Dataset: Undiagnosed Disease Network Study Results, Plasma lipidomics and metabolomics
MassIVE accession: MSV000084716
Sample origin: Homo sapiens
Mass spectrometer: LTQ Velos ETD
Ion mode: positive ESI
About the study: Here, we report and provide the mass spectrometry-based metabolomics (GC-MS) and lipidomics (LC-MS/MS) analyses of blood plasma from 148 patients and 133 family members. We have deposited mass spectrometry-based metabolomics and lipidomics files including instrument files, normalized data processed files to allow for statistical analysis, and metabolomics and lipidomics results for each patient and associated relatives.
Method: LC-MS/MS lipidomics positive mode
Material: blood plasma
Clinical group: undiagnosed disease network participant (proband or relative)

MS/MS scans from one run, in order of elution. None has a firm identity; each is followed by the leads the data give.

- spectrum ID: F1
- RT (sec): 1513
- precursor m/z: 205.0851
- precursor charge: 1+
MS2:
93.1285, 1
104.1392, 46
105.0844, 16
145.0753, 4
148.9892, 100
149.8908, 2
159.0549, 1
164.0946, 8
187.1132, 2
Tentative composition C12H13O3+. This scan alone may not settle the call. Much of the strong signal is not assigned to this ion.

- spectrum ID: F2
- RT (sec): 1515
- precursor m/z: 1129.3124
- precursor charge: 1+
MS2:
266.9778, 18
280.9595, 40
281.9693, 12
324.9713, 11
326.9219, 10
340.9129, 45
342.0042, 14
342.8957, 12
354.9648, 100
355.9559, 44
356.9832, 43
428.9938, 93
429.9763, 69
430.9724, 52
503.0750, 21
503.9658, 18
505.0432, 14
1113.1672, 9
Reads as siloxane background ion. This scan alone may not settle the call.

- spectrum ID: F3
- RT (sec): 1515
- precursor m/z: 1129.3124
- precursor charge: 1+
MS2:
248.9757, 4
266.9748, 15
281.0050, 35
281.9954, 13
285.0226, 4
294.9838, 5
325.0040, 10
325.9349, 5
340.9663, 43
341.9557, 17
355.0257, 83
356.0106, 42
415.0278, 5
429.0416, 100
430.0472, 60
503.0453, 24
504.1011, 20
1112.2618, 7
Reads as siloxane background ion. This scan alone may not settle the call.

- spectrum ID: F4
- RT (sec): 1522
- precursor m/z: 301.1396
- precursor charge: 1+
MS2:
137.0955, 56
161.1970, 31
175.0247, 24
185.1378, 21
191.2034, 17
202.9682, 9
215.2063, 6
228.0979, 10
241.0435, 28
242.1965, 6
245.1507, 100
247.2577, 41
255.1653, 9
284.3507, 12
Tentative composition C16H22NaO4+. This scan alone may not settle the call.

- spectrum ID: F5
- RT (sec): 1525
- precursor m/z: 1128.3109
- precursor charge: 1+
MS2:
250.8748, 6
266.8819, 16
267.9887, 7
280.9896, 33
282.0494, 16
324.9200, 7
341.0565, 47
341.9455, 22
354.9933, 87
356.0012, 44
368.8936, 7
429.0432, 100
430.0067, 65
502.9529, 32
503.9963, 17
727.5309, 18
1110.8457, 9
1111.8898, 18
Reads as siloxane background ion. This scan alone may not settle the call.

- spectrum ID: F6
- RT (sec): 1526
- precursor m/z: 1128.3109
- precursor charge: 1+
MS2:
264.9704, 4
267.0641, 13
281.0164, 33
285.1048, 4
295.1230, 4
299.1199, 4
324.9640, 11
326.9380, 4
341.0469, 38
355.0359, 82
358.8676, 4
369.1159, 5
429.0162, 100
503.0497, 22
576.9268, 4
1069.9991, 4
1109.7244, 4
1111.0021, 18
Reads as siloxane background ion. This scan alone may not settle the call.

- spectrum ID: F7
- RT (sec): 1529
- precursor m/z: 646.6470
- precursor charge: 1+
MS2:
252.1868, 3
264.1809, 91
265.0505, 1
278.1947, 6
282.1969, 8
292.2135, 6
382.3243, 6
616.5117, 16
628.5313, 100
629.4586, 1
Ion formula C43H84NO2+; adduct and structure open. This scan alone may not settle the call. Much of the strong signal is not assigned to this ion.

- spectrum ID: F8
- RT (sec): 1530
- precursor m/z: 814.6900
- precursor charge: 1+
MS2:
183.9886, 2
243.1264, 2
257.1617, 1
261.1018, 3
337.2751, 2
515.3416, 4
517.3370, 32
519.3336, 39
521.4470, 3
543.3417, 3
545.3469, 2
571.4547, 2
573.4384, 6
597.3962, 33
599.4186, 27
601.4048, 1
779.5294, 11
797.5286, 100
Ion formula C51H92NO6+; adduct and structure open. This scan alone may not settle the call. Much of the strong signal is not assigned to this ion.

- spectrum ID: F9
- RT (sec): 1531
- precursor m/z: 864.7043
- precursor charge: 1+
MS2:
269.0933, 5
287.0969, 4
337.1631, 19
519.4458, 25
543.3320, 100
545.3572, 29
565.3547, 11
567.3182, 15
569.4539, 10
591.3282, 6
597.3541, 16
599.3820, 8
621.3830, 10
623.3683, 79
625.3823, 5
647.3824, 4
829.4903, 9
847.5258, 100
Tentative composition C55H94NO6+. Much of the strong signal is not assigned to this ion.

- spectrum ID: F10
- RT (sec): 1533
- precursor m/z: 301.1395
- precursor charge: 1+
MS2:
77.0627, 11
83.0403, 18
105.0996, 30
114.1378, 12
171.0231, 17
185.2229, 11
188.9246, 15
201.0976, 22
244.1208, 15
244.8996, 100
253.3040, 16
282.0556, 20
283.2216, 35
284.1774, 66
Tentative composition C16H22NaO4+. This scan alone may not settle the call.

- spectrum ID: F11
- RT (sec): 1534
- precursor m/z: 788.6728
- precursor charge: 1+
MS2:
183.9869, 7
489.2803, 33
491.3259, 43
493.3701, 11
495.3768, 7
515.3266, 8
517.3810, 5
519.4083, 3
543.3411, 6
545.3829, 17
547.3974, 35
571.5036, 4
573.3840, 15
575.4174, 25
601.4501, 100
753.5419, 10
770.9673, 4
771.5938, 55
Tentative composition C49H90NO6+. Much of the strong signal is not assigned to this ion.

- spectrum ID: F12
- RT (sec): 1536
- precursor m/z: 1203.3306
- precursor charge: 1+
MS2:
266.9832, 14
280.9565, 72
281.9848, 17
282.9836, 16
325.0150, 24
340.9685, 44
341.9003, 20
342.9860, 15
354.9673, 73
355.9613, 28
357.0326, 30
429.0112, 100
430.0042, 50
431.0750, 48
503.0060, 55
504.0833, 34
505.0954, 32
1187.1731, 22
Reads as siloxane background ion. This scan alone may not settle the call.

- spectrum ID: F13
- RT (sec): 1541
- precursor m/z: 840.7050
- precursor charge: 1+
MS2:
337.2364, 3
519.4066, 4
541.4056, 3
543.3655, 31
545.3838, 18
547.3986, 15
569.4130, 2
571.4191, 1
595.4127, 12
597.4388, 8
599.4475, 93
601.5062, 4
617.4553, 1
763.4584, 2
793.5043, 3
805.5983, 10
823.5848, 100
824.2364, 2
Tentative composition C53H94NO6+. Much of the strong signal is not assigned to this ion.

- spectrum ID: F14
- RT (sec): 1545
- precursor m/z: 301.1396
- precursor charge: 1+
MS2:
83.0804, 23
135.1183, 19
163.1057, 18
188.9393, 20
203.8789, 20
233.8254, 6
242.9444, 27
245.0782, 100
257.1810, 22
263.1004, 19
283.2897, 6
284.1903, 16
Tentative composition C16H22NaO4+. This scan alone may not settle the call.

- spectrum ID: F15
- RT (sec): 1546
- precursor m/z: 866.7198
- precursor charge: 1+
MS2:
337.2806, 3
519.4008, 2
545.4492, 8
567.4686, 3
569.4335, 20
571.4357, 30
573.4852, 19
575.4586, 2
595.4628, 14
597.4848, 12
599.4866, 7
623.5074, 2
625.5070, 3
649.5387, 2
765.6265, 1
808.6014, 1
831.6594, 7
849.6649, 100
Ion formula C55H96NO6+; adduct and structure open. Much of the strong signal is not assigned to this ion.

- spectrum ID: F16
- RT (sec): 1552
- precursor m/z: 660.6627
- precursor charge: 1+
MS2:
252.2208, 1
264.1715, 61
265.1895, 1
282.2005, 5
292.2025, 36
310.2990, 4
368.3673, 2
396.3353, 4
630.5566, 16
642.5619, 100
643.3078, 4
Ion formula C44H86NO2+; adduct and structure open. This scan alone may not settle the call. Much of the strong signal is not assigned to this ion.

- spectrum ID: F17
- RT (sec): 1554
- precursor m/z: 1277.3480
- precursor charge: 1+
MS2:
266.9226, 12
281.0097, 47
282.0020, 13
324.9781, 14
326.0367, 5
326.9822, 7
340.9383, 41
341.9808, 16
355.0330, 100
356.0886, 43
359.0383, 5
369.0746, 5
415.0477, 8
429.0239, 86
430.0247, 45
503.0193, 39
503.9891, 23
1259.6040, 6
Reads as siloxane background ion. This scan alone may not settle the call.

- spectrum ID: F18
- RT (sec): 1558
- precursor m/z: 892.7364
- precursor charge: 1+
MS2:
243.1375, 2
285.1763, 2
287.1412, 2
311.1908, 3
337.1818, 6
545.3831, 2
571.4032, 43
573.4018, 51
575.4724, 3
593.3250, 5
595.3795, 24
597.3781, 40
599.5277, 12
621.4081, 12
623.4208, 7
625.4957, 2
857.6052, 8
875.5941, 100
Tentative composition C57H98NO6+. Much of the strong signal is not assigned to this ion.

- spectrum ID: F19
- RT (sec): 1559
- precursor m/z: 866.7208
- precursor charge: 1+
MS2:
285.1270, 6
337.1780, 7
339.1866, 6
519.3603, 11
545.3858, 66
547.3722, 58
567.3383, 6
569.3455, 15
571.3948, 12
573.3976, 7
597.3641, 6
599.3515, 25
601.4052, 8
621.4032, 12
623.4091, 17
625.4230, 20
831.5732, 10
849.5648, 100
Tentative composition C55H96NO6+. Much of the strong signal is not assigned to this ion.

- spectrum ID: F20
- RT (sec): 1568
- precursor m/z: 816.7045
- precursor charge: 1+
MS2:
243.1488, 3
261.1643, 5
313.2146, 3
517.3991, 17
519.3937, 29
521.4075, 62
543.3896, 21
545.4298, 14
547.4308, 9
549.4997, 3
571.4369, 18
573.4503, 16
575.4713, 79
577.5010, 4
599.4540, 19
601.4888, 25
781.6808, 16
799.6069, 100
Tentative composition C51H94NO6+. Much of the strong signal is not assigned to this ion.

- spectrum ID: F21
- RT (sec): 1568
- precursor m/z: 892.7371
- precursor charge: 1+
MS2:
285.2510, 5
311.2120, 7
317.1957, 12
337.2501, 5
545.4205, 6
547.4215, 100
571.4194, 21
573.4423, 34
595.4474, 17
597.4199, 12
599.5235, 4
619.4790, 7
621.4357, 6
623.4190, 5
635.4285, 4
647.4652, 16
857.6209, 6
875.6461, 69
Tentative composition C57H98NO6+.

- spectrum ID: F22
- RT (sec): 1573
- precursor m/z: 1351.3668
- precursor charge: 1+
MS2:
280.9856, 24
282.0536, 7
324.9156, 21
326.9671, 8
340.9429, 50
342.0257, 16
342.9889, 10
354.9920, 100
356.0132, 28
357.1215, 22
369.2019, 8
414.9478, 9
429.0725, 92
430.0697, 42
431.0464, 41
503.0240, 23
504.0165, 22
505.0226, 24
Reads as siloxane background ion. This scan alone may not settle the call.

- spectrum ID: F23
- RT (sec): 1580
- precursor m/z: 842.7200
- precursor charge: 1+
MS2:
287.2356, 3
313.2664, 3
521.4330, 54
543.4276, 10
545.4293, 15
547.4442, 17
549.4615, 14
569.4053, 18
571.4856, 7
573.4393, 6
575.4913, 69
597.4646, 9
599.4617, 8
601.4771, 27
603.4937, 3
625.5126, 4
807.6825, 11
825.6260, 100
Tentative composition C53H96NO6+. Much of the strong signal is not assigned to this ion.

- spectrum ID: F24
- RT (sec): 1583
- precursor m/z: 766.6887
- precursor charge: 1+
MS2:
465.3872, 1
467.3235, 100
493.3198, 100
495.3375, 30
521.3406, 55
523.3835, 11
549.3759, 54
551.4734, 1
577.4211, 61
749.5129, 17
Tentative composition C47H92NO6+. Much of the strong signal is not assigned to this ion.

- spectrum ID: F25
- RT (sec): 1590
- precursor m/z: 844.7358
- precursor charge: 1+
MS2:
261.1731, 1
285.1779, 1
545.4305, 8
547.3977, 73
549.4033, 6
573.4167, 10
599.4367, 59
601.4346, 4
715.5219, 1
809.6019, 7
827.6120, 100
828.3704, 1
Ion formula C53H98NO6+; adduct and structure open. This scan alone may not settle the call. Much of the strong signal is not assigned to this ion.
